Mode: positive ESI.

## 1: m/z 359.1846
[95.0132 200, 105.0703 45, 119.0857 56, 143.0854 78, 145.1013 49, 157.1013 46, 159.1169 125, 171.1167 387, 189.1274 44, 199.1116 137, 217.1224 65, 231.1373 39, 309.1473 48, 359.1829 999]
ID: Fragments with one fitting formula: 171.1167 C13H15+, 157.1013 C12H13+, 143.0854 C11H11+, 119.0857 C9H11+, 105.0703 C8H9+, 95.0132 C5H3O2+. Formula: undetermined. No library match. Observed at 4.1 min.

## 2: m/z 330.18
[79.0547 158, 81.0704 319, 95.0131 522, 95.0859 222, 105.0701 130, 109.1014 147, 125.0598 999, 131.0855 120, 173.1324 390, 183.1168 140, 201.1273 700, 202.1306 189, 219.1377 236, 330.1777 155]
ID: Fragments with one fitting formula: 173.1324 C13H17+, 125.0598 C7H9O2+, 109.1014 C8H13+, 105.0701 C8H9+, 95.0859 C7H11+, 95.0131 C5H3O2+, 81.0704 C6H9+, 79.0547 C6H7+. Formula: undetermined. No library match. Observed at 4.1 min.

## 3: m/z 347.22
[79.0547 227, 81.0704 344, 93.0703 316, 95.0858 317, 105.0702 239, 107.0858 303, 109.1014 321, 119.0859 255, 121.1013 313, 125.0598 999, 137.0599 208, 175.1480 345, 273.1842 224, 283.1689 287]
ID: Fragments with one fitting formula: 137.0599 C8H9O2+, 125.0598 C7H9O2+, 119.0859 C9H11+, 109.1014 C8H13+, 107.0858 C8H11+, 105.0702 C8H9+, 95.0858 C7H11+, 93.0703 C7H9+, 81.0704 C6H9+, 79.0547 C6H7+. Formula: undetermined. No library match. Observed at 4.1 min.

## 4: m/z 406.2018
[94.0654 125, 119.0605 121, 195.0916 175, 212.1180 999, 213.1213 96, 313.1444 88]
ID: Fragments with one fitting formula: 119.0605 C7H7N2+, 94.0654 C6H8N+. Formula: undetermined. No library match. Observed at 4.2 min.

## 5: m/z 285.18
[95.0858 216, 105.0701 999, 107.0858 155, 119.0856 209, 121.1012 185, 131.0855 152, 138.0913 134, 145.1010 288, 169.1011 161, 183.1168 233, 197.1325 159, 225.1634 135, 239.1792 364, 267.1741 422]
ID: Fragments with one fitting formula: 138.0913 C8H12NO+, 119.0856 C9H11+, 107.0858 C8H11+, 105.0701 C8H9+, 95.0858 C7H11+. Formula: undetermined. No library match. Observed at 4.2 min.

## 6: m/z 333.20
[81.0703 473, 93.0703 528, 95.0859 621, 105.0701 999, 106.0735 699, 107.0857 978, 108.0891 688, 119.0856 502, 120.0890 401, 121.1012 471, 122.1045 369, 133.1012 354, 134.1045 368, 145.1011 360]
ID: Fragments with one fitting formula: 119.0856 C9H11+, 107.0857 C8H11+, 105.0701 C8H9+, 95.0859 C7H11+, 93.0703 C7H9+, 81.0703 C6H9+. Formula: undetermined. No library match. Observed at 4.2 min.

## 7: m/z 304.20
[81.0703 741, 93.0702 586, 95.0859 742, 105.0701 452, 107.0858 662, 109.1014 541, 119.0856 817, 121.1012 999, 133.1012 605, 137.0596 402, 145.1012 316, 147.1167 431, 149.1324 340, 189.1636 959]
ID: Ion C19H27O3+, likely [M+H]+ of C19H26O3; structure open. The selected precursor is its M+1 isotope peak. Estimated probability 0.84. Observed at 4.2 min.

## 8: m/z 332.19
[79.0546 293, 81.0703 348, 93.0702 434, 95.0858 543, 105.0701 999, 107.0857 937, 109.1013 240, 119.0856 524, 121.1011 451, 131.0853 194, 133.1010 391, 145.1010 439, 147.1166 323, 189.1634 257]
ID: Fragments with one fitting formula: 119.0856 C9H11+, 109.1013 C8H13+, 107.0857 C8H11+, 105.0701 C8H9+, 95.0858 C7H11+, 93.0702 C7H9+, 81.0703 C6H9+, 79.0546 C6H7+. Formula: undetermined. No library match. Observed at 4.2 min.

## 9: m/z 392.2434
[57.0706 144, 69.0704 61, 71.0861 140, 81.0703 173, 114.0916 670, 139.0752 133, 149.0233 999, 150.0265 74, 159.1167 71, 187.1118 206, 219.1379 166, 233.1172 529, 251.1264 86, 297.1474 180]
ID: Fragments with one fitting formula: 114.0916 C6H12NO+, 81.0703 C6H9+, 71.0861 C5H11+, 69.0704 C5H9+. Formula: undetermined. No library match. Observed at 4.3 min.

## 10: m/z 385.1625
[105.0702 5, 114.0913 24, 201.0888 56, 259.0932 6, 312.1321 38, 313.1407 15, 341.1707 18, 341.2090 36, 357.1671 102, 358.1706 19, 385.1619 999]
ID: Fragments with one fitting formula: 114.0913 C6H12NO+, 105.0702 C8H9+. Formula: undetermined. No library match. Observed at 4.3 min.

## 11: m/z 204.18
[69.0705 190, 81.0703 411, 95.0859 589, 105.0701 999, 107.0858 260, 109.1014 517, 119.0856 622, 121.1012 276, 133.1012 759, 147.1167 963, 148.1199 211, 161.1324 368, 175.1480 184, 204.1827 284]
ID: Formula: undetermined. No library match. Observed at 4.3 min.

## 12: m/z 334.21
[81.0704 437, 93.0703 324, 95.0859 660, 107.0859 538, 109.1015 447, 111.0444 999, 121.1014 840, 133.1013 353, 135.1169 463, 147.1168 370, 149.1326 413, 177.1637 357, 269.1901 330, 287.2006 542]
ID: Fragments with one fitting formula: 149.1326 C11H17+, 111.0444 C6H7O2+, 109.1015 C8H13+, 107.0859 C8H11+, 95.0859 C7H11+, 93.0703 C7H9+, 81.0704 C6H9+. Formula: undetermined. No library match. Observed at 4.3 min.

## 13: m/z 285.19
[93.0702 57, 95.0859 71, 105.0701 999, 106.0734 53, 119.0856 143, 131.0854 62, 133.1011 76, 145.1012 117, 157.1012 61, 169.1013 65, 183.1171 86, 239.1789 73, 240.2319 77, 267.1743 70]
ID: Fragments with one fitting formula: 95.0859 C7H11+, 93.0702 C7H9+. Formula: undetermined. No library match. Observed at 4.3 min.

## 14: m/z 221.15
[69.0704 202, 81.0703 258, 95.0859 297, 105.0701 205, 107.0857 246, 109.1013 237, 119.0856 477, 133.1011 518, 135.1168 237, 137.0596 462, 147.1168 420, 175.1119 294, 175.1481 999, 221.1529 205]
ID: Fragments with one fitting formula: 109.1013 C8H13+, 95.0859 C7H11+, 81.0703 C6H9+, 69.0704 C5H9+. Formula: undetermined. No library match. Observed at 4.4 min.

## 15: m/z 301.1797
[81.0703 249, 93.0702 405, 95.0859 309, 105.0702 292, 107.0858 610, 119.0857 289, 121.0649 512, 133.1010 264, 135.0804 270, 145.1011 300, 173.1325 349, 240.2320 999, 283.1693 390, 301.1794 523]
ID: Fragments with one fitting formula: 173.1325 C13H17+, 135.0804 C9H11O+, 121.0649 C8H9O+, 119.0857 C9H11+, 107.0858 C8H11+, 105.0702 C8H9+, 95.0859 C7H11+, 93.0702 C7H9+, 81.0703 C6H9+. Formula: undetermined. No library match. Observed at 4.4 min.

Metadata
Organism: Euphorbiaceae
MS platform: Q-Exactive Plus
Study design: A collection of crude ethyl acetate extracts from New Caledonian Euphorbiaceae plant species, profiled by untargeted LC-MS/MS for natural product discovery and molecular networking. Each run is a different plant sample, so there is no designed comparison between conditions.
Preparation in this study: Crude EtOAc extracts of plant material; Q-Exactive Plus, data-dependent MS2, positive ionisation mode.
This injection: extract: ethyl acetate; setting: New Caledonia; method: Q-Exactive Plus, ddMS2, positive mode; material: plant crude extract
Data set: New Caledonian Euphorbiaceae part1
